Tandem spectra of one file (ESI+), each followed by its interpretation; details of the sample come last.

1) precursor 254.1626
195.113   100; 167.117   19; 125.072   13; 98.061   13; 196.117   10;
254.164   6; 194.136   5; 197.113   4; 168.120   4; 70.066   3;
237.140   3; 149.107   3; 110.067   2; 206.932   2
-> Tentatively Verpacamide A, NC(N)=NCCCC1NC(=O)C2CCCN2C1=O or a related isomer (C11H19N5O2, [M+H]+). Likely class: Carboxylic acids and derivatives. RT 37 s.
Ranked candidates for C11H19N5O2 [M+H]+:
- Verpacamide A, NC(N)=NCCCC1NC(=O)C2CCCN2C1=O (0.65)
- something else (0.35)
Fragment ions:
- 195.113: C10H15N2O2+ (CH5N3 lost)
- 167.117: C9H15N2O+ (C2H5N3O lost)
- 125.072: C6H9N2O+ (C5H11N3O lost)
- 98.061: C5H8NO+ (C6H12N4O lost)

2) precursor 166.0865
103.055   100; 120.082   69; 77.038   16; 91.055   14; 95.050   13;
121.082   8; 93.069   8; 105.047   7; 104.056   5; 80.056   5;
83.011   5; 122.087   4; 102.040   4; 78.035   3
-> [M+H]+ of C9H11NO2; best candidate, uncertain: Phenylalanine, NC(Cc1ccccc1)C(=O)O. RT 37 s.
Ranked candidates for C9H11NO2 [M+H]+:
- Phenylalanine, NC(Cc1ccccc1)C(=O)O (0.66)
- something else (0.34)
Fragment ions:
- 120.082: C8H10N+ (CH2O2 lost)
- 103.055: C8H7+ (CH5NO2 lost)
- 95.050: C6H7O+ (C3H5NO lost)
- 93.069: C7H9+ (C2H3NO2 lost)
- 91.055: C7H7+ (C2H5NO2 lost)
- 77.038: C6H5+ (C3H7NO2 lost)

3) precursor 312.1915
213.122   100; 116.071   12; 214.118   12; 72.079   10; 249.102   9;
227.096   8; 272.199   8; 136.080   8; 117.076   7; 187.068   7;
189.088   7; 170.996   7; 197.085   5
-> Tentatively Val-pro-pro, CC(C)C(N)C(=O)N1CCCC1C(=O)N1CCCC1C(=O)O or a related isomer (C15H25N3O4, [M+H]+). RT 38 s.
Ranked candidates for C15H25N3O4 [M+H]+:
- Val-pro-pro, CC(C)C(N)C(=O)N1CCCC1C(=O)N1CCCC1C(=O)O (0.68)
- CCCC(N)C(=O)N1CCCC1C(=O)N1CCCC1C(=O)O (in silico) (0.03)
- something else (0.29)
Fragment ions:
- 214.118: C9H16N3O3+ (C6H10O lost)
- 213.122: C10H17N2O3+ (C5H9NO lost)
- 189.088: C7H13N2O4+ (C8H13N lost)
- 116.071: C5H10NO2+ (C10H16N2O2 lost)
- 72.079: C4H10N+

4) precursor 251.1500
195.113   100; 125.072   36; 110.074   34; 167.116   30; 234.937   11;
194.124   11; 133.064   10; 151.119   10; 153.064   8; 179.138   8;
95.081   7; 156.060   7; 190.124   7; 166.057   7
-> Likely formula C12H18N4O2 ([M+H]+, ion C12H19N4O2+). Likely class: Carboxylic acids and derivatives. RT 40 s.
Ranked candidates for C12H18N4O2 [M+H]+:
- Cyclo(histidyl-leucyl), CC(C)CC1NC(=O)C(Cc2cnc[nH]2)NC1=O (0.37)
- something else (0.63)
Fragment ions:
- 195.113: C10H15N2O2+ (C2H4N2 lost)
- 167.116: C9H15N2O+ (C3H4N2O lost)
- 153.064: C7H9N2O2+ (C5H10N2 lost)
- 151.119: C4H15N4O2+ (C8H4 lost)
- 133.064: C9H9O+ (C3H10N4O lost)
- 125.072: C6H9N2O+ (C6H10N2O lost)

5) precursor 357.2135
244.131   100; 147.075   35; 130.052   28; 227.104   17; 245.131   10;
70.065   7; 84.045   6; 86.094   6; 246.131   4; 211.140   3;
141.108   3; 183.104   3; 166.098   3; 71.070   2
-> Tentatively Ile-Pro-Gln, CCC(C)C(N)C(=O)N1CCCC1C(=O)NC(CCC(N)=O)C(=O)O or a related isomer (C16H28N4O5, [M+H]+). RT 100 s.
Ranked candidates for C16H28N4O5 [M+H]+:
- Ile-Pro-Gln, CCC(C)C(N)C(=O)N1CCCC1C(=O)NC(CCC(N)=O)C(=O)O (0.38)
- Leu-Pro-Gln, CC(C)CC(N)C(=O)N1CCCC1C(=O)NC(CCC(N)=O)C(=O)O (0.20)
- something else (0.42)
Fragment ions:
- 227.104: C10H15N2O4+ (C6H14N2O lost)
- 147.075: C5H11N2O3+
- 84.045: C4H6NO+
- 70.065: C4H8N+

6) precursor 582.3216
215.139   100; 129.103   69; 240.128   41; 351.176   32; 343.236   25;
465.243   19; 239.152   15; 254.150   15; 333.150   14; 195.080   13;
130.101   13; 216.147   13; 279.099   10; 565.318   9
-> Likely formula C26H43N7O8 ([M+H]+, ion C26H44N7O8+). This scan alone may not settle the call. RT 107 s.
Ranked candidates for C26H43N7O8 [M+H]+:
- CC(C)C(NC(=O)C1CCCN1C(=O)C(CCCCN)NC(=O)C(CCC(N)=O)NC(=O)C1CCC(=O)N1)C(=O)O (in silico) (0.15)
- something else (0.85)
Fragment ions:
- 333.150: C11H21N6O6+
- 254.150: C12H20N3O3+
- 240.128: C6H18N5O5+
- 215.139: C10H19N2O3+
- 195.080: C14H11O+
- 129.103: C6H13N2O+

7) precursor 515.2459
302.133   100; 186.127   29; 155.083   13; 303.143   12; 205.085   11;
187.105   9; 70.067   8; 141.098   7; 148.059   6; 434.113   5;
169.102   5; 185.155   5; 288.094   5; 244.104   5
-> Likely formula C21H34N6O9 ([M+H]+, ion C21H35N6O9+). This scan alone may not settle the call. RT 109 s.
Ranked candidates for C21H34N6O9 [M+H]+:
- CC(C)C(NC(=O)C(N)CC(N)=O)C(=O)N1CCCC1C(=O)NCC(=O)NC(CCC(=O)O)C(=O)O (in silico) (0.17)
- something else (0.83)
Fragment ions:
- 288.094: C9H14N5O6+
- 186.127: C13H16N+
- 185.155: C11H21O2+

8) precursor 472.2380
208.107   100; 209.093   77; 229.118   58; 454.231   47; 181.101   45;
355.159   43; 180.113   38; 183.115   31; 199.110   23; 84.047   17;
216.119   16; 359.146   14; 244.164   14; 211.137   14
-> Ion formula probably C20H34N5O8+. This scan alone may not settle the call. RT 114 s.
Fragment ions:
- 454.231: C20H32N5O7+ (H2O lost)
- 359.146: C15H23N2O8+ (C5H11N3 lost)
- 355.159: C15H23N4O6+ (C5H11NO2 lost)
- 244.164: C11H22N3O3+
- 229.118: C10H17N2O4+
- 209.093: C10H13N2O3+
- 208.107: C10H14N3O2+
- 183.115: C14H15+
- 181.101: C14H13+
- 180.113: C9H14N3O+

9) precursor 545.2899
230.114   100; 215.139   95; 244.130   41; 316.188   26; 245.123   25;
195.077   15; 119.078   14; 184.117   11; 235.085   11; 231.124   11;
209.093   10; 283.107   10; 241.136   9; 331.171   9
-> Ion formula probably C23H41N6O9+. This scan alone may not settle the call. RT 116 s.
Ranked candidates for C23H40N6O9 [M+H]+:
- CC(C)C(NC(=O)C1CCCN1C(=O)C(NC(=O)C(CCC(N)=O)NC(=O)C(N)C(C)O)C(C)O)C(=O)O (in silico) (0.10)
- something else (0.90)
Fragment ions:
- 283.107: C16H15N2O3+
- 245.123: C9H17N4O4+
- 244.130: C10H18N3O4+
- 241.136: C15H17N2O+
- 230.114: C9H16N3O4+
- 215.139: C10H19N2O3+
- 209.093: C10H13N2O3+
- 195.077: C9H11N2O3+

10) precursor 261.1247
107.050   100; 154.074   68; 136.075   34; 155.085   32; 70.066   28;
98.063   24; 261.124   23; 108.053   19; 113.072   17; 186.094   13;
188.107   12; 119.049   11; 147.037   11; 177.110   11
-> Tentatively cyclo(tyrosyl-prolyl), O=C1NC(Cc2ccc(O)cc2)C(=O)N2CCCC12 or a related isomer (C14H16N2O3, [M+H]+). RT 117 s.
Ranked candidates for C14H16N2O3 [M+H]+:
- cyclo(tyrosyl-prolyl), O=C1NC(Cc2ccc(O)cc2)C(=O)N2CCCC12 (0.58)
- something else (0.42)
Fragment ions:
- 261.124: C14H17N2O3+ (precursor)
- 188.107: C12H14NO+ (C2H3NO2 lost)
- 155.085: C12H11+ (C2H6N2O3 lost)
- 136.075: C8H10NO+ (C6H7NO2 lost)
- 119.049: C8H7O+ (C6H10N2O2 lost)
- 113.072: C5H9N2O+ (C9H8O2 lost)
- 107.050: C7H7O+ (C7H10N2O2 lost)
- 70.066: C4H8N+ (C10H9NO3 lost)

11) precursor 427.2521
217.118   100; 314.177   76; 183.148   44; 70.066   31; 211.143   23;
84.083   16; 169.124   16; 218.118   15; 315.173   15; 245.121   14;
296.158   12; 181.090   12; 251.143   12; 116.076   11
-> Likely formula C20H34N4O6 ([M+H]+, ion C20H35N4O6+). This scan alone may not settle the call. RT 118 s.
Ranked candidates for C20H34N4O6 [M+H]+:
- CCC(C)C(N)C(=O)N1CCCC1C(=O)N1CCCC1C(=O)NC(C(=O)O)C(C)O (in silico) (0.09)
- CC(C)CC(N)C(=O)N1CCCC1C(=O)N1CCCC1C(=O)NC(C(=O)O)C(C)O (in silico) (0.05)
- something else (0.86)
Fragment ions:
- 315.173: C18H23N2O3+ (C2H12N2O3 lost)
- 314.177: C19H24NO3+ (CH11N3O3 lost)
- 296.158: C14H22N3O4+ (C6H13NO2 lost)
- 251.143: C18H19O+ (C2H16N4O5 lost)
- 245.121: C9H17N4O4+ (C11H18O2 lost)
- 217.118: C9H17N2O4+
- 183.148: C10H19N2O+
- 169.124: C10H17O2+
- 70.066: C4H8N+

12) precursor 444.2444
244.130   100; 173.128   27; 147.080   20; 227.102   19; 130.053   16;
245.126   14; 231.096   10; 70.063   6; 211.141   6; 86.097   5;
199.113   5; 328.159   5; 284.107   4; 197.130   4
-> Likely formula C19H33N5O7 ([M+H]+, ion C19H34N5O7+). This scan alone may not settle the call. RT 119 s.
Ranked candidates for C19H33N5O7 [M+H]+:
- CC(C)C(NC(=O)C(N)C(C)O)C(=O)N1CCCC1C(=O)NC(CCC(N)=O)C(=O)O (in silico) (0.06)
- CCC(C)C(NC(=O)C(N)CO)C(=O)N1CCCC1C(=O)NC(CCC(N)=O)C(=O)O (in silico) (0.04)
- something else (0.90)
Fragment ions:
- 328.159: C13H22N5O5+ (C6H12O2 lost)
- 245.126: C9H17N4O4+ (C10H17NO3 lost)
- 244.130: C10H18N3O4+
- 227.102: C10H15N2O4+
- 211.141: C6H19N4O4+
- 199.113: C14H15O+
- 173.128: C8H17N2O2+
- 147.080: C10H11O+
- 86.097: C5H12N+

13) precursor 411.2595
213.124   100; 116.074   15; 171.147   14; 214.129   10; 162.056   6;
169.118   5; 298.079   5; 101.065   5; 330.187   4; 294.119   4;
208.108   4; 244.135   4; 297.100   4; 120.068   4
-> [M+H]+ of C20H34N4O5; probably CC(C)C(N)C(=O)NC(C(=O)N1CCCC1C(=O)N1CCCC1C(=O)O)C(C)C or a near isomer. Likely class: Polypeptides. RT 121 s.
Ranked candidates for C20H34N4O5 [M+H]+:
- CC(C)C(N)C(=O)NC(C(=O)N1CCCC1C(=O)N1CCCC1C(=O)O)C(C)C (0.73)
- something else (0.27)
Fragment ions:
- 213.124: C10H17N2O3+ (C10H18N2O2 lost)
- 171.147: C9H19N2O+
- 162.056: C9H8NO2+

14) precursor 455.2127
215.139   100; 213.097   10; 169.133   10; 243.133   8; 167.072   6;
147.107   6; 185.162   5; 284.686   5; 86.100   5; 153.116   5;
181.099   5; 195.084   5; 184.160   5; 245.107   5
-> Likely formula C20H30N4O8 ([M+H]+, ion C20H31N4O8+). This scan alone may not settle the call. RT 121 s.
Ranked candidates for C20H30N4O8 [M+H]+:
- CC(C)C(NC(=O)C1CCCN1C(=O)C(CCC(=O)O)NC(=O)C1CCC(=O)N1)C(=O)O (in silico) (0.13)
- something else (0.87)
Fragment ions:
- 243.133: C11H19N2O4+
- 215.139: C10H19N2O3+
- 169.133: C9H17N2O+
- 167.072: C9H11O3+

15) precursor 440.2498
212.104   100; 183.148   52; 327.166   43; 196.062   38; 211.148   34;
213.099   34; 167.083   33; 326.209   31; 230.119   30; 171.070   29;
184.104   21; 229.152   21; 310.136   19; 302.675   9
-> Likely formula C20H33N5O6 ([M+H]+, ion C20H34N5O6+). This scan alone may not settle the call. RT 124 s.
Ranked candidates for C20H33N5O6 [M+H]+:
- CCC(C)C(N)C(=O)N1CCCC1C(=O)NC(CC(N)=O)C(=O)N1CCCC1C(=O)O (in silico) (0.05)
- CC(C)CC(N)C(=O)N1CCCC1C(=O)NC(CC(N)=O)C(=O)N1CCCC1C(=O)O (in silico) (0.05)
- something else (0.90)
Fragment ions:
- 327.166: C14H23N4O5+ (C6H11NO lost)
- 326.209: C16H28N3O4+ (C4H6N2O2 lost)
- 310.136: C14H20N3O5+ (C6H14N2O lost)
- 230.119: C14H16NO2+
- 213.099: C8H13N4O3+
- 212.104: C9H14N3O3+
- 211.148: C16H19+
- 183.148: C10H19N2O+
- 167.083: C8H11N2O2+

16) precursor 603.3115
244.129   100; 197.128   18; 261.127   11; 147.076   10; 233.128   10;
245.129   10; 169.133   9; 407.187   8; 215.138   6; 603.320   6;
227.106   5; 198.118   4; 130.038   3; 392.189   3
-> [M+H]+ of C29H42N6O8; probably CC(C)C(N)C(=O)N1CCCC1C(=O)NC(Cc1ccc(O)cc1)C(=O)N1CCCC1C(=O)NC(CCC(N)=O)C(=O)O or a near isomer. Likely class: Polypeptides. RT 124 s.
Ranked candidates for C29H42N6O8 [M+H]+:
- CC(C)C(N)C(=O)N1CCCC1C(=O)NC(Cc1ccc(O)cc1)C(=O)N1CCCC1C(=O)NC(CCC(N)=O)C(=O)O (0.72)
- something else (0.28)
Fragment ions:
- 603.320: C29H43N6O8+ (precursor)
- 245.129: C14H17N2O2+
- 244.129: C10H18N3O4+
- 233.128: C13H17N2O2+
- 215.138: C10H19N2O3+
- 197.128: C10H17N2O2+
- 169.133: C9H17N2O+
- 147.076: C5H11N2O3+

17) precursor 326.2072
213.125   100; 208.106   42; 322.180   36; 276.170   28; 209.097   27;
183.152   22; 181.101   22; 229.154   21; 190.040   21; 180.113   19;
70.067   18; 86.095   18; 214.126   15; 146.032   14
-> Ion formula probably C16H28N3O4+. This scan alone may not settle the call. RT 128 s.
Ranked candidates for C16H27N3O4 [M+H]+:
- Ile-Pro-Pro, CCC(C)C(N)C(=O)N1CCCC1C(=O)N1CCCC1C(=O)O (0.19)
- Leu-Pro-Pro, CC(C)CC(N)C(=O)N1CCCC1C(=O)N1CCCC1C(=O)O (0.16)
- Pro-Ile-Pro, CCC(C)C(NC(=O)C1CCCN1)C(=O)N1CCCC1C(=O)O (0.05)
- Pro-Leu-Pro, CC(C)CC(NC(=O)C1CCCN1)C(=O)N1CCCC1C(=O)O (0.04)
- something else (0.56)
Fragment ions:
- 276.170: C15H22N3O2+ (CH6O2 lost)
- 229.154: C11H21N2O3+ (C5H7NO lost)
- 208.106: C10H14N3O2+ (C6H14O2 lost)
- 181.101: C14H13+ (C2H15N3O4 lost)
- 180.113: C9H14N3O+ (C7H14O3 lost)
- 86.095: C5H12N+
- 70.067: C4H8N+

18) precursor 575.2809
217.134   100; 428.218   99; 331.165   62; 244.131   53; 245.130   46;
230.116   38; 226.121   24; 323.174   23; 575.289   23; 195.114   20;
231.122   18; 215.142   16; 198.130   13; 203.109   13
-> Ion formula probably C27H39N6O8+. This scan alone may not settle the call. RT 128 s.
Ranked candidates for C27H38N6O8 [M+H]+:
- NC(=O)CCC(NC(=O)C1CCCN1C(=O)C1CCCN1C(=O)C(N)Cc1ccccc1)C(=O)NC(CO)C(=O)O (0.24)
- something else (0.76)
Fragment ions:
- 575.289: C27H39N6O8+ (precursor)
- 217.134: C13H17N2O+
- 203.109: C13H15O2+
- 198.130: C14H16N+
- 195.114: C10H15N2O2+

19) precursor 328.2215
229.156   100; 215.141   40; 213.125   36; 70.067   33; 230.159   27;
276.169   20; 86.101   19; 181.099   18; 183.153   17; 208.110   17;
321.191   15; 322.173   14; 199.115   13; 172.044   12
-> Ion formula probably C16H30N3O4+. RT 130 s.
Ranked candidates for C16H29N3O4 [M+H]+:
- CCC(C)C(NC(=O)C1CCCN1C(=O)C(N)C(C)C)C(=O)O (0.21)
- Diprotin B, CC(C)CC(NC(=O)C1CCCN1C(=O)C(N)C(C)C)C(=O)O (0.16)
- Ile-Pro-Val, CCC(C)C(N)C(=O)N1CCCC1C(=O)NC(C(=O)O)C(C)C (0.12)
- something else (0.51)
Fragment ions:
- 276.169: C15H22N3O2+ (CH8O2 lost)
- 229.156: C11H21N2O3+ (C5H9NO lost)
- 213.125: C10H17N2O3+ (C6H13NO lost)
- 181.099: C9H13N2O2+ (C7H17NO2 lost)

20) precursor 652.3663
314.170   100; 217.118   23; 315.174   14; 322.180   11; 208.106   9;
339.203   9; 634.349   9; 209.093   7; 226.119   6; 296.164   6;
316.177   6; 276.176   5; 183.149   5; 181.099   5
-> Likely formula C30H49N7O9 ([M+H]+, ion C30H50N7O9+). Likely class: Polypeptides. RT 132 s.
Ranked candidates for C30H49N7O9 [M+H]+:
- CC(C)CC(NC(=O)C1CCCN1C(=O)C(N)CCC(N)=O)C(=O)N1CCCC1C(=O)N1CCCC1C(=O)NC(C(=O)O)C(C)O (in silico) (0.13)
- something else (0.87)
Fragment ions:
- 634.349: C30H48N7O8+ (H2O lost)
- 226.119: C10H16N3O3+
- 209.093: C10H13N2O3+
- 183.149: C10H19N2O+
- 181.099: C9H13N2O2+

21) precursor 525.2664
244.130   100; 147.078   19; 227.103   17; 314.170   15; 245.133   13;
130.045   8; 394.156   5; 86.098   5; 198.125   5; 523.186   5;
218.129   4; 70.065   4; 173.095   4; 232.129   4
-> Likely formula C23H36N6O8 ([M+H]+, ion C23H37N6O8+). Likely class: Polypeptides. RT 132 s.
Ranked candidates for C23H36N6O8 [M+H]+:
- CC(C)CC(NC(=O)CNC(=O)C1CCC(=O)N1)C(=O)N1CCCC1C(=O)NC(CCC(N)=O)C(=O)O (in silico) (0.06)
- CCC(C)C(NC(=O)CNC(=O)C1CCC(=O)N1)C(=O)N1CCCC1C(=O)NC(CCC(N)=O)C(=O)O (in silico) (0.04)
- something else (0.90)
Fragment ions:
- 244.130: C10H18N3O4+
- 218.129: C12H16N3O+
- 86.098: C5H12N+
- 70.065: C4H8N+

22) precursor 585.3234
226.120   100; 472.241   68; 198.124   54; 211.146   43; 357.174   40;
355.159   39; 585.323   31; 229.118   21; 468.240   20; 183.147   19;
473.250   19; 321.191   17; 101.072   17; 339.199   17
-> Likely formula C26H44N6O9 ([M+H]+, ion C26H45N6O9+). This scan alone may not settle the call. RT 136 s.
Ranked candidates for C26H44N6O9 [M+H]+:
- CCC(C)C(N)C(=O)N1CCCC1C(=O)NC(CCC(N)=O)C(=O)NC(CCC(=O)O)C(=O)NC(C(=O)O)C(C)C (in silico) (0.06)
- CC(C)CC(N)C(=O)N1CCCC1C(=O)NC(CCC(N)=O)C(=O)NC(CCC(=O)O)C(=O)NC(C(=O)O)C(C)C (in silico) (0.04)
- something else (0.90)
Fragment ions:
- 585.323: C26H45N6O9+ (precursor)
- 468.240: C21H34N5O7+ (C5H11NO2 lost)
- 198.124: C9H16N3O2+
- 101.072: C4H9N2O+

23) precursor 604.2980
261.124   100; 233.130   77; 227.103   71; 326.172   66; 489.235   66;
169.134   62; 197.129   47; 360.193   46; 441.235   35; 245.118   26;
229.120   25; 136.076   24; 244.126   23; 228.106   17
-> [M+H]+ of C29H41N5O9; probably beta-casochemotide-1, CC(C)C(NC(=O)C1CCCN1C(=O)C(N)Cc1ccc(O)cc1)C(=O)NC(CCC(=O)O)C(=O)N1CCCC1C(=O)O or a near isomer. Likely class: Polypeptides. RT 136 s.
Ranked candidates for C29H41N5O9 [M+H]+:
- beta-casochemotide-1, CC(C)C(NC(=O)C1CCCN1C(=O)C(N)Cc1ccc(O)cc1)C(=O)NC(CCC(=O)O)C(=O)N1CCCC1C(=O)O (0.72)
- something else (0.28)
Fragment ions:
- 489.235: C24H33N4O7+ (C5H9NO2 lost)
- 245.118: C15H17O3+
- 227.103: C10H15N2O4+
- 197.129: C10H17N2O2+
- 169.134: C9H17N2O+
- 136.076: C8H10NO+

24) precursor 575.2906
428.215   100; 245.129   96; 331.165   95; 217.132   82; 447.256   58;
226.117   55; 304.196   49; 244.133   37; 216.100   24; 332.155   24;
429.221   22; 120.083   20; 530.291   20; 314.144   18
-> Tentatively NC(=O)CCC(NC(=O)C1CCCN1C(=O)C1CCCN1C(=O)C(N)Cc1ccccc1)C(=O)NC(CO)C(=O)O or a related isomer (C27H38N6O8, [M+H]+). This scan alone may not settle the call. RT 137 s.
Ranked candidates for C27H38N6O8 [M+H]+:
- NC(=O)CCC(NC(=O)C1CCCN1C(=O)C1CCCN1C(=O)C(N)Cc1ccccc1)C(=O)NC(CO)C(=O)O (0.55)
- something else (0.45)
Fragment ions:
- 332.155: C12H22N5O6+
- 314.144: C12H20N5O5+
- 304.196: C12H26N5O4+
- 245.129: C14H17N2O2+
- 244.133: C15H18NO2+
- 226.117: C10H16N3O3+

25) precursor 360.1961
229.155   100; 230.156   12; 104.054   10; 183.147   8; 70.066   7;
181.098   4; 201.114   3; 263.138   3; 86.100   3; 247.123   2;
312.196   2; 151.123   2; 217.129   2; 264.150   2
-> Likely formula C16H29N3O4S ([M+H]+, ion C16H30N3O4S+). RT 140 s.
Ranked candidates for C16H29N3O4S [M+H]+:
- Met-Pro-Ile, CCC(C)C(NC(=O)C1CCCN1C(=O)C(N)CCSC)C(=O)O (0.26)
- Met-Pro-Leu, CSCCC(N)C(=O)N1CCCC1C(=O)NC(CC(C)C)C(=O)O (0.21)
- something else (0.53)
Fragment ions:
- 229.155: C11H21N2O3+ (C5H9NOS lost)
- 183.147: C10H19N2O+ (C6H11NO3S lost)
- 181.098: C9H13N2O2+ (C7H17NO2S lost)
- 104.054: C4H10NS+
- 70.066: C4H8N+

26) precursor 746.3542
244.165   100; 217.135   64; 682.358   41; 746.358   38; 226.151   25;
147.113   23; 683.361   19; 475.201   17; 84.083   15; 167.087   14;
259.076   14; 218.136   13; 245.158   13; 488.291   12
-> Likely formula C35H51N7O9S ([M+H]+, ion C35H52N7O9S+). Likely class: Polypeptides. RT 140 s.
Ranked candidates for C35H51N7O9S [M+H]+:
- CS(=O)CCC(NC(=O)C1CCC(=O)N1)C(=O)N1CCCC1C(=O)NC(Cc1ccccc1)C(=O)N1CCCC1C(=O)NC(CCCCN)C(=O)O (in silico) (0.19)
- something else (0.81)
Fragment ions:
- 746.358: C35H52N7O9S+ (precursor)
- 245.158: C13H25O2S+
- 244.165: C11H22N3O3+
- 226.151: C6H20N5O4+
- 147.113: C6H15N2O2+

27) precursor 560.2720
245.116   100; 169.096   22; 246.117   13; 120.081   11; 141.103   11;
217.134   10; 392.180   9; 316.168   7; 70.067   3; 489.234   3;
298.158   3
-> [M+H]+ of C27H37N5O8; probably CC(N)C(=O)N1CCCC1C(=O)NC(Cc1ccccc1)C(=O)N1CCCC1C(=O)NC(CCC(=O)O)C(=O)O or a near isomer. Likely class: Polypeptides. RT 142 s.
Ranked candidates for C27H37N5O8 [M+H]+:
- CC(N)C(=O)N1CCCC1C(=O)NC(Cc1ccccc1)C(=O)N1CCCC1C(=O)NC(CCC(=O)O)C(=O)O (0.78)
- something else (0.22)
Fragment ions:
- 217.134: C13H17N2O+
- 169.096: C8H13N2O2+
- 141.103: C7H13N2O+
- 120.081: C8H10N+

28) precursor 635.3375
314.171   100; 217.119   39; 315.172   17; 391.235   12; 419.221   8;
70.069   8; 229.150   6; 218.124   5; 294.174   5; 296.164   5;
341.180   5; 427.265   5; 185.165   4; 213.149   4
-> Ion formula probably C30H47N6O9+. This ion alone may not settle the call. RT 142 s.

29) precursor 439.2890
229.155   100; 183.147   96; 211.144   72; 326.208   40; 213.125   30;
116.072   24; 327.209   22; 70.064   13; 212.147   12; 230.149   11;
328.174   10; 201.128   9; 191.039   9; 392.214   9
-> Likely formula C22H38N4O5 ([M+H]+, ion C22H39N4O5+). This scan alone may not settle the call. RT 143 s.
Ranked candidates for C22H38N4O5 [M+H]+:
- CCC(C)C(N)C(=O)N1CCCC1C(=O)NC(CC(C)C)C(=O)N1CCCC1C(=O)O (in silico) (0.06)
- CC(C)CC(N)C(=O)N1CCCC1C(=O)NC(CC(C)C)C(=O)N1CCCC1C(=O)O (in silico) (0.05)
- CCC(C)C(NC(=O)C1CCCN1C(=O)C(N)CC(C)C)C(=O)N1CCCC1C(=O)O (in silico) (0.03)
- something else (0.86)
Fragment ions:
- 327.209: C20H27N2O2+ (C2H12N2O3 lost)
- 230.149: C10H20N3O3+
- 229.155: C11H21N2O3+
- 211.144: C11H19N2O2+
- 201.128: C14H17O+
- 191.039: C4H7N4O5+
- 183.147: C10H19N2O+
- 116.072: C5H10NO2+
- 70.064: C4H8N+

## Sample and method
Source: Pseudomonas aeruginosa
Acquired on: microTOF LC
Preparation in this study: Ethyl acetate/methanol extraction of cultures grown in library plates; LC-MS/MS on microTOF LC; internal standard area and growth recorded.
Extract: ethyl acetate/methanol
Genotype: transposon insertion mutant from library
Strain: PA14
Dataset: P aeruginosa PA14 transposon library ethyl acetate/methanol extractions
Keywords: proteomics
